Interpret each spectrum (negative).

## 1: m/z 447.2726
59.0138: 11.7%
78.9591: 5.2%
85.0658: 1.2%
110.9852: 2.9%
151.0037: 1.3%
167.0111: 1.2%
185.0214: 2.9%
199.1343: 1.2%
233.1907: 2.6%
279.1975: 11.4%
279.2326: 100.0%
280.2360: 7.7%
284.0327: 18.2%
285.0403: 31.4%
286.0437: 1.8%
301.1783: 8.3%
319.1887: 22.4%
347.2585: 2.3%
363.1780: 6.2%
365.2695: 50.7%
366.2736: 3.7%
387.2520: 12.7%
Mass differences fit C2H4O2 to 387.2520. Low-mass fragments fit 59.0138 C2H3O2-. No formula scored well. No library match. Collision energy 27.5.

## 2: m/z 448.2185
57.0344: 4.1% = C3H5O-
59.0138: 100.0% = C2H3O2-
61.9883: 27.3%
71.0138: 37.0% = C3H3O2-
72.9930: 6.0% = C2HO3-
85.0297: 7.0% = C4H5O2-
89.0245: 45.3% = C3H5O3-
101.0244: 21.8% = C4H5O3-
113.0246: 12.9% = C5H5O3-
119.0350: 21.7% = C4H7O4-
133.0295: 3.1%
143.0350: 4.3% = C6H7O4-
154.0147: 35.6% = C6H4NO4-
161.0248: 11.6% = C9H5O3-
161.0456: 10.8% = C6H9O5-
179.0563: 10.3% = C6H11O6-
243.1595: 5.5%
285.0376: 4.2%
286.0429: 4.2%
385.1134: 11.0%
405.2128: 75.5% = C19H33O9-
406.2168: 8.1%
Tentative composition C20H34NO10-. Confidence 0.53. Collision energy 27.5.

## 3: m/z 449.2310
59.0137: 1.7%
61.9883: 3.7%
69.0894: 2.4%
78.9590: 50.4% = O3P-
96.9695: 5.6% = H2O4P-
116.9288: 2.2%
116.9725: 1.3%
135.0450: 1.0%
150.9803: 1.5%
152.9959: 100.0% = C3H6O5P-
171.0065: 3.9%
285.0385: 1.7%
286.0401: 2.0%
287.0437: 2.0%
367.1617: 1.1%
449.2310: 14.8% = precursor
Tentatively the lipid LPA 18:2;O (C21H39O8P, [M-H]-). Confidence 0.93. Collision energy 27.5.

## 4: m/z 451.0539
59.0138: 13.7% = C2H3O2-
71.0137: 3.0%
79.9574: 2.1%
85.0294: 1.3%
89.0244: 3.8%
96.9601: 100.0% = HO4S-
101.0244: 1.5%
113.0243: 1.2%
119.0347: 1.5%
179.0562: 1.4%
184.9765: 1.2%
191.0561: 15.9% = C7H11O6-
202.9880: 1.0%
216.9809: 1.5%
234.9915: 1.5%
289.0241: 2.4%
353.0874: 3.1%
451.0559: 4.5% = precursor
Tentative composition C16H19O13S-. Confidence 0.70. Collision energy 27.5.
Chance of each structure for C16H20O13S [M-H]-: O=C(CC(OS(=O)(=O)O)c1ccc(O)c(O)c1)OC1CC(O)(C(=O)O)CC(O)C1O (in silico) 0.11; other 0.89

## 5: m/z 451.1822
59.0138: 100.0% = C2H3O2-
61.9882: 2.7%
69.0343: 1.0%
69.0871: 4.4%
71.0138: 22.7% = C3H3O2-
85.0296: 4.7% = C4H5O2-
89.0245: 35.1% = C3H5O3-
96.9839: 1.0%
101.0243: 11.3% = C4H5O3-
113.0245: 10.7% = C5H5O3-
119.0351: 15.7% = C4H7O4-
131.0347: 1.7%
143.0351: 3.1%
144.1088: 1.0%
149.0968: 1.7%
161.0459: 4.7% = C6H9O5-
167.1072: 3.6%
179.0558: 17.0% = C6H11O6-
225.1494: 2.2%
243.1589: 1.1%
405.2132: 8.3%
Likely formula C19H32O12 ([M-H]-, ion C19H31O12-). Confidence 0.75. Collision energy 27.5.

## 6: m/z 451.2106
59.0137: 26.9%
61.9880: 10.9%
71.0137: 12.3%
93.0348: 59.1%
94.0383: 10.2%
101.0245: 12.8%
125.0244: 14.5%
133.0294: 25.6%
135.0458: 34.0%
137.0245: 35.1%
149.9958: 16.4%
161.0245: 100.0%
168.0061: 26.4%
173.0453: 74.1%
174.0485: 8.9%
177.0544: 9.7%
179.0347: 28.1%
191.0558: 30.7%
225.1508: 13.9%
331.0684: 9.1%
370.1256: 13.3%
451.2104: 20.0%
Low-mass fragments fit 125.0244 C6H5O3-, 101.0245 C4H5O3-, 93.0348 C6H5O-, 71.0137 C3H3O2-, 59.0137 C2H3O2-. Often a marker: 93.0348 (phenolate); isomers are possible. No formula scored well. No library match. Collision energy 27.5.

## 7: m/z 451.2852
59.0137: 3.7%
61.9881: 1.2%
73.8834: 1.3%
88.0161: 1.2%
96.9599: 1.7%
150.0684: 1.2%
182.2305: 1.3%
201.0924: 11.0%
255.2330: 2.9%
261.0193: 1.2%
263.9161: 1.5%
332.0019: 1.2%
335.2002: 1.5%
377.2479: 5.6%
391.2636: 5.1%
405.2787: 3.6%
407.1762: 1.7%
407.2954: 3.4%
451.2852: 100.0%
Tentative composition C29H39O4-. Collision energy 27.5.

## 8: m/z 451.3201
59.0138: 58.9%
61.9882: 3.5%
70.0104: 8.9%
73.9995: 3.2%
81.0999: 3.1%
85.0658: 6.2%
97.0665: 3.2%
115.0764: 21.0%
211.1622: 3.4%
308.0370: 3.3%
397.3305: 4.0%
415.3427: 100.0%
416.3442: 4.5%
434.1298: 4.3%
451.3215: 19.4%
Low-mass fragments fit 115.0764 C6H11O2-, 85.0658 C5H9O-, 59.0138 C2H3O2-. No formula scored well. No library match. Collision energy 27.5.

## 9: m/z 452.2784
61.9882: 2.9%
78.9591: 100.0% = O3P-
96.9697: 7.8% = H2O4P-
152.9958: 17.2% = C3H6O5P-
171.0065: 22.2% = C3H8O6P-
255.2323: 3.4%
378.2413: 2.2%
452.2779: 56.0% = precursor
[M-H]- of C21H44NO7P; probably GPNAE 16:0, CCCCCCCCCCCCCCCC(=O)NCCOP(=O)(O)OCC(O)CO or a near isomer. Class: Glycerophospholipids. Confidence 0.79. Collision energy 27.5.
Chance of each structure for C21H44NO7P [M-H]-: GPNAE 16:0, CCCCCCCCCCCCCCCC(=O)NCCOP(=O)(O)OCC(O)CO 0.79; CCCCCCCCCCCCCCCC(=O)C(CN)OP(=O)(O)OCC(O)CO 0.09; other 0.12

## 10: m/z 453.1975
55.0187: 2.6%
59.0138: 22.4% = C2H3O2-
71.0138: 27.3% = C3H3O2-
73.0295: 15.3% = C3H5O2-
83.0137: 4.8% = C4H3O2-
85.0294: 13.8% = C4H5O2-
89.0245: 6.8% = C3H5O3-
94.9811: 2.3%
95.0138: 2.2%
97.0296: 2.3%
99.0091: 4.9% = C4H3O3-
101.0245: 26.7% = C4H5O3-
113.0245: 14.9% = C5H5O3-
143.0345: 2.2%
149.0450: 2.1%
159.0295: 2.8%
161.0455: 12.7% = C6H9O5-
191.0561: 2.1%
261.1339: 26.9% = C12H21O6-
393.1766: 100.0% = C17H29O10-
394.1805: 8.0%
453.1942: 4.3% = precursor
Likely formula C17H30O10 ([M+CH3COO]-, ion C19H33O12-). Confidence 0.86. Collision energy 27.5.

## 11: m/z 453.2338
55.0187: 5.5% = C3H3O-
57.0345: 3.6% = C3H5O-
59.0138: 40.6% = C2H3O2-
71.0138: 44.4% = C3H3O2-
73.0294: 23.9% = C3H5O2-
83.0138: 9.0% = C4H3O2-
85.0295: 23.2% = C4H5O2-
87.0087: 2.8% = C3H3O3-
89.0245: 15.4% = C3H5O3-
95.0141: 3.6% = C5H3O2-
99.0088: 8.4% = C4H3O3-
101.0244: 44.2% = C4H5O3-
111.0085: 3.2% = C5H3O3-
113.0245: 18.3% = C5H5O3-
125.0244: 3.7% = C6H5O3-
131.0353: 2.8% = C5H7O4-
159.0300: 4.2% = C6H7O5-
161.0455: 14.3% = C6H9O5-
233.0665: 2.7% = C9H13O7-
321.1914: 55.3%
322.1944: 3.4%
453.2338: 100.0% = precursor
Likely formula C20H38O11 ([M-H]-, ion C20H37O11-). Class: Fatty Acyls. Confidence 0.97. Collision energy 27.5.

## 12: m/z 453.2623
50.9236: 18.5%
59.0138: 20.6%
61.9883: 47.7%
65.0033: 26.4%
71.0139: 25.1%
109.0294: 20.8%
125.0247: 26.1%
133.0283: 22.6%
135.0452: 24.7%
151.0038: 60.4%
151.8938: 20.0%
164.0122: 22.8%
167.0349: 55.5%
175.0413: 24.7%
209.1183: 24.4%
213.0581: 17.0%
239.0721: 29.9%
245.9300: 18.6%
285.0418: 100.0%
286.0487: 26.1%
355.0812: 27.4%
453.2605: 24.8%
Low-mass fragments fit 125.0247 C6H5O3-, 109.0294 C6H5O2-, 71.0139 C3H3O2-, 59.0138 C2H3O2-. No formula scored well. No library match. Collision energy 27.5.

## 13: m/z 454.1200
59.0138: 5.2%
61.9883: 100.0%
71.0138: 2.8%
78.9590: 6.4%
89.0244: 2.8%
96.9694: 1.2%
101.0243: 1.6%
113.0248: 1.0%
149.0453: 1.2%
Low-mass fragments fit 59.0138 C2H3O2-. Tentative formulas, best first: C20H26NO7P2- (95% of fragment height). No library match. Collision energy 27.5.

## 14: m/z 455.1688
59.0137: 4.7% = C2H3O2-
61.9880: 2.0%
71.0136: 2.9%
78.9590: 9.0% = O3P-
80.0267: 2.1%
81.0346: 1.7%
83.0502: 9.7% = C5H7O-
84.0217: 2.3%
89.0244: 2.2%
96.9600: 2.5%
133.0294: 2.4%
135.0452: 3.5%
152.9959: 10.1% = C3H6O5P-
161.0243: 6.1% = C9H5O3-
163.1128: 6.6% = C11H15O-
165.1283: 4.0% = C11H17O-
179.0354: 2.1%
209.1183: 100.0% = C12H17O3-
210.1214: 4.5%
227.1289: 18.6% = C12H19O4-
245.0428: 2.5%
455.1683: 65.2% = precursor
Tentative composition C18H32O11P-. Confidence 0.51. Collision energy 27.5.

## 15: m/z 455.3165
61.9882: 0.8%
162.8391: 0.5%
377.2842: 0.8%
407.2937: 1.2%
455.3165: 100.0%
The ion is C29H43O4-. Collision energy 27.5.

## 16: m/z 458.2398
59.0138: 35.9% = C2H3O2-
61.9882: 10.1%
69.0345: 9.5% = C4H5O-
71.0139: 34.5% = C3H3O2-
85.0294: 18.3% = C4H5O2-
89.0245: 11.1% = C3H5O3-
93.0345: 16.9% = C6H5O-
101.0245: 11.5% = C4H5O3-
108.0218: 60.0% = C6H4O2-•
109.0296: 68.0% = C6H5O2-
113.0243: 8.9% = C5H5O3-
133.0295: 14.4% = C8H5O2-
135.0455: 18.2% = C8H7O2-
152.0115: 68.2% = C7H4O4-•
153.0195: 79.0% = C7H5O4-
161.0245: 22.2% = C9H5O3-
173.0459: 18.2% = C7H9O5-
179.0352: 13.2% = C9H7O4-
191.0561: 76.5% = C7H11O6-
268.0375: 100.0%
269.0456: 20.1%
343.2124: 13.6% = C18H31O6-
Tentative composition C22H36NO9-. Confidence 0.60. Collision energy 27.5.

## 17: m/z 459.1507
59.0138: 9.5% = C2H3O2-
71.0137: 3.4%
85.0296: 1.1%
89.0245: 5.0% = C3H5O3-
101.0245: 3.7%
107.0504: 1.8%
113.0239: 1.6%
117.0346: 1.5%
119.0350: 2.1%
133.0296: 18.4% = C8H5O2-
134.0379: 5.4%
135.0453: 99.3% = C8H7O2-
135.0665: 3.1%
136.0486: 2.9%
161.0244: 64.6% = C9H5O3-
162.0277: 3.0%
179.0350: 69.4% = C9H7O4-
180.0386: 1.6%
459.1505: 100.0% = precursor
[M-H]- of C20H28O12; a weak lead is CC(O)(CO)C(O)COC1OC(COC(=O)C=Cc2ccc(O)c(O)c2)C(O)C(O)C1O or something close to it. Class: Fatty Acyls. Confidence 0.51. Collision energy 27.5.

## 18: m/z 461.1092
59.0138: 6.0% = C2H3O2-
69.0346: 4.1% = C4H5O-
71.0139: 2.1%
83.0138: 1.9%
89.0244: 3.0% = C3H5O3-
93.0346: 4.2% = C6H5O-
97.0296: 3.0% = C5H5O2-
123.0088: 7.0%
124.0167: 19.2% = C6H4O3-•
125.0245: 58.5% = C6H5O3-
135.0452: 7.5% = C8H7O2-
137.0245: 10.1% = C7H5O3-
147.0451: 4.0% = C9H7O2-
149.9959: 36.5%
151.0039: 2.6%
168.0064: 65.4% = C7H4O5-•
169.0141: 6.1% = C7H5O5-
179.0352: 6.4% = C9H7O4-
211.0613: 2.1%
327.2169: 3.8%
443.0973: 3.2%
461.1090: 100.0% = precursor
[M-H]- of C22H22O11; probably O=C(C=Cc1ccccc1)OCC1OC(OC(=O)c2cc(O)c(O)c(O)c2)C(O)C(O)C1O or a near isomer. Confidence 0.77. Collision energy 27.5.
Chance of each structure for C22H22O11 [M-H]-: 2-Cinnamoyl-1-galloylglucose, O=C(C=Cc1ccccc1)OC1C(OC(=O)c2cc(O)c(O)c(O)c2)OC(CO)C(O)C1O 0.25; O=C(C=Cc1ccccc1)OCC1OC(OC(=O)c2cc(O)c(O)c(O)c2)C(O)C(O)C1O 0.06; other 0.69

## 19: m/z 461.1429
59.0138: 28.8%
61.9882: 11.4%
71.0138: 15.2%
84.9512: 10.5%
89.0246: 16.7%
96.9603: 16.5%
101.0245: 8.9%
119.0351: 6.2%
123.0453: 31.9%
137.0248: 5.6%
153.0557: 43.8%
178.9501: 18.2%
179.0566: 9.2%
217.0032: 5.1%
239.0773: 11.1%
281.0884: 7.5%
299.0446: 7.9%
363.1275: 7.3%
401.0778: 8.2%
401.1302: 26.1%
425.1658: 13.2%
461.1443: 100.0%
Mass differences fit HCl to 425.1658. Low-mass fragments fit 153.0557 C8H9O3-, 123.0453 C7H7O2-, 119.0351 C4H7O4-, 101.0245 C4H5O3-, 89.0246 C3H5O3-, 71.0138 C3H3O2-, 59.0138 C2H3O2-. Often a marker: 89.0246 (lactate); isomers are possible. No formula scored well. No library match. Collision energy 27.5.

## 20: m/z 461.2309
59.0136: 1.8%
61.9883: 8.9%
78.9589: 8.1% = O3P-
96.9598: 2.0%
110.9850: 7.8% = CH4O4P-
125.0245: 1.6%
167.0114: 2.5%
185.0214: 7.9%
195.1390: 11.0% = C12H19O2-
196.1472: 2.2%
223.1338: 8.5% = C13H19O3-
256.1312: 2.1%
275.2008: 6.4%
286.7805: 1.8%
293.2122: 100.0% = C18H29O3-
294.2160: 5.8%
299.0536: 1.9%
415.0195: 1.4%
461.2304: 28.8% = precursor
Likely formula C22H39O8P ([M-H]-, ion C22H38O8P-). Class: Glycerophospholipids. Confidence 0.85. Collision energy 27.5.
Chance of each structure for C22H39O8P [M-H]-: CCC=CCC1OC1CC=CCCCCCCCC(=O)OCC(O)COP(=O)(O)OC (in silico) 0.15; CCCCCC(=O)C=CC=CCCCCCCCC(=O)OCC(O)COP(=O)(O)OC (in silico) 0.07; other 0.78

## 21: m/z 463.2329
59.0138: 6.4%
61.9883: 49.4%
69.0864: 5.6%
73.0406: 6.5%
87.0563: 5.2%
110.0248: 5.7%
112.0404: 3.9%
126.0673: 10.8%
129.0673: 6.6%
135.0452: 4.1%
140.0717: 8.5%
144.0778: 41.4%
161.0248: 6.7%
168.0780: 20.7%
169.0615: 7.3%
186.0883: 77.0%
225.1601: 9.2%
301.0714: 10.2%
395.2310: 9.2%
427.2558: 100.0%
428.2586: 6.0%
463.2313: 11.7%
Low-mass fragments fit 168.0780 C7H10N3O2-, 144.0778 C5H10N3O2-, 140.0717 C7H10NO2-, 129.0673 C5H9N2O2-, 126.0673 C5H8N3O-, 110.0248 C5H4NO2-, 87.0563 C3H7N2O-, 73.0406 C2H5N2O-, 59.0138 C2H3O2-. No formula scored well. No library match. Collision energy 27.5.

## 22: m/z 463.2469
59.0137: 3.4%
61.9882: 1.7%
69.9667: 2.6%
69.9700: 1.1%
78.9590: 6.3% = O3P-
82.9545: 1.2%
110.9853: 4.5% = CH4O4P-
185.0220: 4.8% = C4H10O6P-
195.1391: 16.4% = C12H19O2-
216.0397: 1.6%
217.0028: 3.1%
277.2173: 14.0% = C18H29O2-
278.2186: 1.5%
286.2343: 1.3%
295.2278: 100.0% = C18H31O3-
296.2318: 6.4%
302.7487: 1.1%
357.7107: 1.2%
368.1939: 1.2%
394.8651: 1.1%
425.4587: 1.2%
463.2454: 22.1% = precursor
Likely formula C22H41O8P ([M-H]-, ion C22H40O8P-). Class: Glycerophospholipids. Confidence 0.83. Collision energy 27.5.
Chance of each structure for C22H41O8P [M-H]-: CCCCCC1OC1CC=CCCCCCCCC(=O)OCC(O)COP(=O)(O)OC (in silico) 0.17; CCCCCC(O)C=CC=CCCCCCCCC(=O)OC(CO)COP(=O)(O)OC (in silico) 0.03; other 0.80
